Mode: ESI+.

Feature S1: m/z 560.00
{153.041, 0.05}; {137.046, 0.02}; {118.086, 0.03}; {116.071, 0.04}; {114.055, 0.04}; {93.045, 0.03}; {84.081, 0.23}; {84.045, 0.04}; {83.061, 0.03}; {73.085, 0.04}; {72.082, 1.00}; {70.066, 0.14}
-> Likely inorganic or metal-containing ion. This scan alone may not settle the call. Confidence 0.78. It comes off at 2.0 min.

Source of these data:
Acquired on: Q Exactive
This injection: material: sewage sludge
Title: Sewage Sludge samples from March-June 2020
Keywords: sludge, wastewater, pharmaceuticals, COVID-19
